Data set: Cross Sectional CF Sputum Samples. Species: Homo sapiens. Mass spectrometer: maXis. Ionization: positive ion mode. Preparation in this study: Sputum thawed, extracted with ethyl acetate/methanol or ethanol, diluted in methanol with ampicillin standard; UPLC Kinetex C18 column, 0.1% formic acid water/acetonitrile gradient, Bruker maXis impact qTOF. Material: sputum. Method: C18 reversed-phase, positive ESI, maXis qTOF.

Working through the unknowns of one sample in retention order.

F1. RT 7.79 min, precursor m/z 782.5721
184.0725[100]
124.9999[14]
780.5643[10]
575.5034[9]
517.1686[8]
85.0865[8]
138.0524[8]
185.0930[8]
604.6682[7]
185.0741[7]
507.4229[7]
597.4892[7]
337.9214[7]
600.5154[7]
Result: Best ion formula, uncertain: C44H81NO8P+. Class: Glycerophospholipids.
Peak assignments: 575.5034: C37H67O4+; 185.0930: C6H18O4P+; 124.9999: C2H6O4P+

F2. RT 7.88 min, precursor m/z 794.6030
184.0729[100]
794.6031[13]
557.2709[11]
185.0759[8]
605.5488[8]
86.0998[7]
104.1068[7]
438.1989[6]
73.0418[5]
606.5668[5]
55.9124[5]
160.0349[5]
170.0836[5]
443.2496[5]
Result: Probably PC O-38:5, C46H84NO7P, as [M+H]+.
Peak assignments: 794.6031: precursor; 605.5488: C39H73O4+; 104.1068: C5H14NO+

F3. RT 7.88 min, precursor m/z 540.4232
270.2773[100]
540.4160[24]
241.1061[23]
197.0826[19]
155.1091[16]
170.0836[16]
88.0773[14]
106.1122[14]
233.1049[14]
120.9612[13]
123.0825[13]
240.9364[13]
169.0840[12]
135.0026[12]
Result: Best ion formula, uncertain: C31H58NO6+. This scan alone may not settle the call.

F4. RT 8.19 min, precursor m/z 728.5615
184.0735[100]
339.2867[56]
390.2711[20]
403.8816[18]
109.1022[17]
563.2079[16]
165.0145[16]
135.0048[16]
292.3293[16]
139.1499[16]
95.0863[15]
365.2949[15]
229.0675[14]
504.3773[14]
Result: Ion formula C41H79NO7P+; adduct and structure open. This scan alone may not settle the call.

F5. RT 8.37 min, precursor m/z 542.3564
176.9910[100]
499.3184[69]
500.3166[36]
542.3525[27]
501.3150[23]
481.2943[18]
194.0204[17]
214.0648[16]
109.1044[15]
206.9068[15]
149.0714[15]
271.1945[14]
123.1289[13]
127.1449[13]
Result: Best ion formula, uncertain: C27H54NNaO6P+. This scan alone may not settle the call.

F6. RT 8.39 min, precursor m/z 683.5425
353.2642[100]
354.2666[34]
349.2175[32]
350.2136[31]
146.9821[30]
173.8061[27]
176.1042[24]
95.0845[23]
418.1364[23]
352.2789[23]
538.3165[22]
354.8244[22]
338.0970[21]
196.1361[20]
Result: Ion formula C38H76NaO8+; adduct and structure open. This scan alone may not settle the call. Much of the strong signal is not assigned to this ion.

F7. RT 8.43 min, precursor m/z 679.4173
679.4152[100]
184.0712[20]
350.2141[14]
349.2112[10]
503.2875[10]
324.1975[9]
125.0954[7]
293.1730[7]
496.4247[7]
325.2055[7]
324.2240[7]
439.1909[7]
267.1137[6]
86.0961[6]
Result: Fragments with one fitting formula: 86.0961 C5H12N+.

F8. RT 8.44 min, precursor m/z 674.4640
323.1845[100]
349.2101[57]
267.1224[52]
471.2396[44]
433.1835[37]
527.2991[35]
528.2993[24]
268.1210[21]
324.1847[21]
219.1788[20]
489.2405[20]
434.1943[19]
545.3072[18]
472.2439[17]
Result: Best ion formula, uncertain: C39H64NO8+. Class: Benzene and substituted derivatives. This scan alone may not settle the call.
Peak assignments: 545.3072: C31H45O8+; 434.1943: C23H30O8+•; 433.1835: C23H29O8+; 323.1845: C18H27O5+; 267.1224: C14H19O5+

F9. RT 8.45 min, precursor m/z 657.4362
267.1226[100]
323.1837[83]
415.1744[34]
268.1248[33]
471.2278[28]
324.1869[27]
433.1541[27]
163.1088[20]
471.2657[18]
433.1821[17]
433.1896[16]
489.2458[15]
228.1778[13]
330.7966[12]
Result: Ion formula C39H61O8+; adduct and structure open. This scan alone may not settle the call.

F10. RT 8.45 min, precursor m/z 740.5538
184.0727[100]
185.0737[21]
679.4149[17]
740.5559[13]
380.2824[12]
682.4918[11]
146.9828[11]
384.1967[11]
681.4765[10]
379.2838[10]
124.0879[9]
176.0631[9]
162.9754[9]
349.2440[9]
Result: A weak lead: PC O-34:4, C42H78NO7P, [M+H]+.
Peak assignments: 740.5559: precursor; 682.4918: C39H71O7P+•; 379.2838: C23H39O4+

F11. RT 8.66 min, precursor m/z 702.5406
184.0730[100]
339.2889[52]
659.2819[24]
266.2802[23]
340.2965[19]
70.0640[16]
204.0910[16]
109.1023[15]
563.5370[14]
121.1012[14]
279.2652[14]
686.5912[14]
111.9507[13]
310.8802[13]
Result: Best ion formula, uncertain: C39H77NO7P+. Class: Glycerophospholipids.
Peak assignments: 563.5370: C37H71O3+; 339.2889: C21H39O3+; 121.1012: C9H13+; 109.1023: C8H13+

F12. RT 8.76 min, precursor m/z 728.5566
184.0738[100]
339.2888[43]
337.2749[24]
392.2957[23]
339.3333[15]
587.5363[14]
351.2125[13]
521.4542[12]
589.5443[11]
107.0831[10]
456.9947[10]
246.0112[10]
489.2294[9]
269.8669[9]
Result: Best ion formula, uncertain: C41H79NO7P+. Class: Glycerophospholipids.
Peak assignments: 587.5363: C39H71O3+; 521.4542: C33H61O4+; 392.2957: C27H38NO+; 339.2888: C21H39O3+; 337.2749: C21H37O3+

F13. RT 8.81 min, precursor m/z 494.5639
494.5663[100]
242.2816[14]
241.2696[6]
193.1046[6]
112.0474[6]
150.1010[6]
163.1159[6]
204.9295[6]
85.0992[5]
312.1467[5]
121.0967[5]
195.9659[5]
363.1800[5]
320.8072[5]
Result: Best ion formula, uncertain: C34H72N+.

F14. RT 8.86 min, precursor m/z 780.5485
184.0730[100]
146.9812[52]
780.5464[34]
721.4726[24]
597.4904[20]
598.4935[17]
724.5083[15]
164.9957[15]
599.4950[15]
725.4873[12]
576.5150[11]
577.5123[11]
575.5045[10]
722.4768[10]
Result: Probably PC 36:5, C44H78NO8P, as [M+H]+.
Peak assignments: 780.5464: precursor; 598.4935: C35H69NO4P+; 575.5045: C37H67O4+; 164.9957: C4H6O5P+

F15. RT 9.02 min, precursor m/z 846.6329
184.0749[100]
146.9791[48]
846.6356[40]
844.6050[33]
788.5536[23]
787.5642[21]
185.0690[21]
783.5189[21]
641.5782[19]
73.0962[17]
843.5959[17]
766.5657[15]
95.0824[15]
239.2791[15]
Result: Best ion formula, uncertain: C48H90NNaO7P+. Class: Glycerophospholipids. Another ion of the same compound would help confirm this.
Peak assignments: 846.6356: precursor; 788.5536: C44H80NNaO7P+; 787.5642: C45H81NaO7P+

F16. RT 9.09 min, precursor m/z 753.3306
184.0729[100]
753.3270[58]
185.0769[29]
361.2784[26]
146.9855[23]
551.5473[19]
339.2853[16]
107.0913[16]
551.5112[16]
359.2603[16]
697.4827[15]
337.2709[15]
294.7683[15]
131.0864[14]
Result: Fragments with one fitting formula: 131.0864 C10H11+.

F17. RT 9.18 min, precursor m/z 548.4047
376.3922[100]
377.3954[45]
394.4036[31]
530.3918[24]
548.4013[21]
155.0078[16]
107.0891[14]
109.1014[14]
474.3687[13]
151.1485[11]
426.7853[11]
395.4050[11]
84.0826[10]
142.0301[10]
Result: A weak lead: LPE O-24:2, C29H58NO6P, [M+H]+. This scan alone may not settle the call.
Peak assignments: 548.4013: precursor; 474.3687: C26H53NO4P+; 394.4036: C26H52NO+; 376.3922: C26H50N+; 151.1485: C11H19+; 109.1014: C8H13+

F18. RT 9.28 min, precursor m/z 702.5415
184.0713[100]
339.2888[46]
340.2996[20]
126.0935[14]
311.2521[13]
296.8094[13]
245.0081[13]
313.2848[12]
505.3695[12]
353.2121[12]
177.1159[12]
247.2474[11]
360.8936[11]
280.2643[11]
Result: Best ion formula, uncertain: C39H77NO7P+.

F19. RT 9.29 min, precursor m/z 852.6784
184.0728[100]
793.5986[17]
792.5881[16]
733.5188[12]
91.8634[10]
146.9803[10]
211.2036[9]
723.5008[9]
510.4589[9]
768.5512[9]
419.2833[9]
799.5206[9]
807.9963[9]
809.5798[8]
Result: A weak lead: PC O-42:4, C50H94NO7P, [M+H]+. This scan alone may not settle the call.

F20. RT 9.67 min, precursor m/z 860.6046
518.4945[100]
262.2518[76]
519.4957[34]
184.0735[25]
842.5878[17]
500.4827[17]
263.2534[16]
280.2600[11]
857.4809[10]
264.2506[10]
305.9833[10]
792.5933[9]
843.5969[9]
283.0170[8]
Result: C46H86NO13+; most likely C46H85NO13 as [M+H]+. No structure assigned. Class: Sphingolipids.
Peak assignments: 518.4945: C34H64NO2+; 500.4827: C34H62NO+; 262.2518: C18H32N+

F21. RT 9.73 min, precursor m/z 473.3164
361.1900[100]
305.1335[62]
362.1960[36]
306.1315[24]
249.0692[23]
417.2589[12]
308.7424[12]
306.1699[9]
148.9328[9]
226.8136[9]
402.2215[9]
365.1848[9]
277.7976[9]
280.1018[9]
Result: Ion formula C29H46O3P+; adduct and structure open. This scan alone may not settle the call.

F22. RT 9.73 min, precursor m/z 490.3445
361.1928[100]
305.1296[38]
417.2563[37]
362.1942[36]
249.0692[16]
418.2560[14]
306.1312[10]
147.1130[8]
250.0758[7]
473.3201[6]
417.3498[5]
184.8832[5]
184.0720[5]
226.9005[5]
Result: Best ion formula, uncertain: C31H44N3O2+. This scan alone may not settle the call.
Peak assignments: 417.2563: C27H33N2O2+; 361.1928: C23H25N2O2+; 305.1296: C19H17N2O2+; 147.1130: C6H15N2O2+

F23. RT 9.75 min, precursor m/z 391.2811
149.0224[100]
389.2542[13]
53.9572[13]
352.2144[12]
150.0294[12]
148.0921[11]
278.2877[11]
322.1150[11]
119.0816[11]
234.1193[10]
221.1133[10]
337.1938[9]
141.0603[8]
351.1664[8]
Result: Ion formula C24H39O4+; adduct and structure open. This scan alone may not settle the call. Much of the strong signal is not assigned to this ion.

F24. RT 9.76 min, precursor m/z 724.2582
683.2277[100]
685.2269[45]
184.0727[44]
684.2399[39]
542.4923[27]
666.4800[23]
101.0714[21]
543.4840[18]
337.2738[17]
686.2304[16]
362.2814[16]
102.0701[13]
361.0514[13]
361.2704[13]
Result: Formula candidates: C26H43N7O15P+ (57% of fragment height). Fragments with one fitting formula: 101.0714 C4H9N2O+.

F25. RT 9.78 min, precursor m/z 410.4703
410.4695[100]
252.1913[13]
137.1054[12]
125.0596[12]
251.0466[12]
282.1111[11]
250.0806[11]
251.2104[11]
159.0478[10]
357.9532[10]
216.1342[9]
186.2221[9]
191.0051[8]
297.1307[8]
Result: Best ion formula, uncertain: C28H60N+. This scan alone may not settle the call.

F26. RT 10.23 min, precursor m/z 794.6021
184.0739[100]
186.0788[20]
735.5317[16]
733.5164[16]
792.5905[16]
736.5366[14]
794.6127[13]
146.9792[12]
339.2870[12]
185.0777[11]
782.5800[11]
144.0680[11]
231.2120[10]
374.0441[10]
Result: A weak lead: PC O-38:5, C46H84NO7P, [M+H]+.
Peak assignments: 794.6127: precursor; 736.5366: C43H77O7P+•; 735.5317: C43H76O7P+; 339.2870: C21H39O3+; 231.2120: C17H27+

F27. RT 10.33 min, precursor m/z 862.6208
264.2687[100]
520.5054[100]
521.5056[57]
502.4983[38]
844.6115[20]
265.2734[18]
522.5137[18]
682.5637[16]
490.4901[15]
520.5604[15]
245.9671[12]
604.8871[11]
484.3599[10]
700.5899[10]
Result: Probably Hex2Cer 34:1;O2, C46H87NO13, as [M+H]+.
Peak assignments: 844.6115: C46H86NO12+; 700.5899: C44H78NO5+; 682.5637: C40H76NO7+; 520.5054: C34H66NO2+; 502.4983: C34H64NO+; 484.3599: C27H50NO6+; 264.2687: C18H34N+

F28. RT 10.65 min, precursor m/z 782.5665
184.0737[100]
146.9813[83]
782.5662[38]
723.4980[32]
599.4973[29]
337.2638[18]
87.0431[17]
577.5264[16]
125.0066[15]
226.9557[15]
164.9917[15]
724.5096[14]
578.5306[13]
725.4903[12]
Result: Best ion formula, uncertain: C42H82NNaO8P+. Class: Glycerophospholipids.
Peak assignments: 782.5662: precursor; 723.4980: C39H73NaO8P+; 164.9917: C2H7NaO5P+; 146.9813: C2H5NaO4P+; 87.0431: C4H7O2+

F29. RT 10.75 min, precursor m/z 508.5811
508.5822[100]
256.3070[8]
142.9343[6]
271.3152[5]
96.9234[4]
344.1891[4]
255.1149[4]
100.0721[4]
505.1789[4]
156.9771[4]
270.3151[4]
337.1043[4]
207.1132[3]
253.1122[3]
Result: Best ion formula, uncertain: C35H74N+. This scan alone may not settle the call.
